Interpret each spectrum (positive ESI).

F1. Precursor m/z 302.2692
(55.0551, 13) | (57.0708, 246) C4H9+ | (58.0660, 29) C3H8N+ | (70.0659, 252) C4H8N+ | (71.0864, 53) C5H11+ | (73.0292, 621) C3H5O2+ | (88.0764, 207) C4H10NO+ | (102.0919, 88) C5H12NO+ | (134.0811, 27) C5H12NO3+ | (212.2369, 25) | (230.2480, 136) | (256.2635, 249) | (284.2580, 13) | (302.2690, 999) C17H36NO3+ precursor
Likely formula C17H35NO3 ([M+H]+, ion C17H36NO3+). Estimated probability 0.76. Observed at 4.6 min. Collision energy 60.

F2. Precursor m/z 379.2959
(55.0552, 299) C4H7+ | (67.0551, 480) C5H7+ | (69.0708, 122) C5H9+ | (70.0659, 284) C4H8N+ | (72.0817, 612) C4H10N+ | (79.0549, 567) C6H7+ | (81.0706, 420) C6H9+ | (91.0549, 999) C7H7+ | (93.0704, 407) C7H9+ | (95.0497, 181) C6H7O+ | (95.0862, 147) C7H11+ | (105.0703, 394) C8H9+ | (117.0697, 102) C9H9+ | (119.0862, 281) C9H11+ | (128.0624, 132) C10H8+• | (157.1016, 133) C12H13+ | (255.1743, 123) | (361.2859, 175) C22H37N2O2+
Tentatively the lipid FA 18:4;O2 amide of putrescine (C22H38N2O3, [M+H]+). Estimated probability 0.61. Observed at 4.7 min. Collision energy 60.

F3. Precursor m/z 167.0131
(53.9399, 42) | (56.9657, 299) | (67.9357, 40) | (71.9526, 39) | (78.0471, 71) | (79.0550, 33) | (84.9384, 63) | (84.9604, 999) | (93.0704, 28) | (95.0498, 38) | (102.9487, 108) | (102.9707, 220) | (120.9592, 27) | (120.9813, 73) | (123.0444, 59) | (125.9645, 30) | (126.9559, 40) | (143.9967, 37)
Likely calcium adduct ion: CaC5H7N2O2+. Estimated probability 0.75. The spectrum may be mixed. Observed at 4.7 min. Collision energy 60.

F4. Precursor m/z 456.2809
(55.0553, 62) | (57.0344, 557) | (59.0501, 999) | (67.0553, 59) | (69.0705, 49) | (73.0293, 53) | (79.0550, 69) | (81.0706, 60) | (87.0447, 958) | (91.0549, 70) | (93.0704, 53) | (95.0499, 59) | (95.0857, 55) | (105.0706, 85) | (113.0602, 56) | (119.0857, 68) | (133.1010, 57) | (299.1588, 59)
Small ions: 119.0857 C9H11+, 113.0602 C6H9O2+, 105.0706 C8H9+, 95.0857 C7H11+, 95.0499 C6H7O+, 93.0704 C7H9+, 91.0549 C7H7+, 87.0447 C4H7O2+, 81.0706 C6H9+, 79.0550 C6H7+. Observed at 4.7 min. Collision energy 60.

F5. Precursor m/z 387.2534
(55.0551, 319) C4H7+ | (67.0551, 404) C5H7+ | (79.0550, 604) C6H7+ | (81.0707, 629) C6H9+ | (91.0550, 758) C7H7+ | (93.0706, 515) C7H9+ | (95.0862, 361) C7H11+ | (105.0704, 641) C8H9+ | (117.0702, 237) C9H9+ | (119.0860, 372) C9H11+ | (121.0650, 283) C8H9O+ | (121.1015, 269) C9H13+ | (129.0701, 312) C10H9+ | (133.1013, 273) C10H13+ | (145.1012, 289) C11H13+ | (173.0963, 353) C12H13O+ | (175.1116, 370) | (369.2422, 999)
Ion formula C24H35O4+; adduct and structure open. Estimated probability 1.00. Observed at 4.8 min. Collision energy 60.

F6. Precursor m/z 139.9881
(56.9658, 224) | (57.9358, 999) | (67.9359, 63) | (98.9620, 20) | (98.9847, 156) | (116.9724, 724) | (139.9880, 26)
Reads as inorganic or metal-containing ion. Estimated probability 0.80. Observed at 4.8 min. Collision energy 60.

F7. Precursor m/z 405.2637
(55.0552, 467) C4H7+ | (67.0551, 519) C5H7+ | (79.0550, 528) C6H7+ | (81.0706, 581) C6H9+ | (91.0548, 669) C7H7+ | (93.0704, 531) C7H9+ | (95.0497, 181) C6H7O+ | (95.0863, 376) C7H11+ | (105.0705, 999) C8H9+ | (107.0863, 364) C8H11+ | (115.0548, 136) C9H7+ | (117.0703, 168) C9H9+ | (119.0860, 478) C9H11+ | (121.1015, 167) C9H13+ | (129.0699, 161) C10H9+ | (145.1022, 277) C11H13+ | (157.1011, 158) C12H13+ | (159.1167, 130) C12H15+
Likely formula C24H36O5 ([M+H]+, ion C24H37O5+). Estimated probability 0.82. Observed at 4.8 min. Collision energy 60.

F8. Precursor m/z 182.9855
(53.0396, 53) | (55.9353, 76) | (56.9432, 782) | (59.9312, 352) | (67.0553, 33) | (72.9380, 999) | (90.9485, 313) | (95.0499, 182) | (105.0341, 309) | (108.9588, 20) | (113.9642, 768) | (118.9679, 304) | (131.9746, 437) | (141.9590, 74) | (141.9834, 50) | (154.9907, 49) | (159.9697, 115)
Reads as inorganic or metal-containing ion. Estimated probability 0.80. Observed at 4.9 min. Collision energy 60.

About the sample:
Source: Rattus norvegicus
Acquired on: Thermo Q Exactive Orbitrap
Preparation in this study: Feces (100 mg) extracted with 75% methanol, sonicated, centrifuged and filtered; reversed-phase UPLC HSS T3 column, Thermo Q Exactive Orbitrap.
Treatment: normal saline (CCl4 model control)
Time: 2 weeks
Health: CCl4-induced liver fibrosis
Material: feces
Data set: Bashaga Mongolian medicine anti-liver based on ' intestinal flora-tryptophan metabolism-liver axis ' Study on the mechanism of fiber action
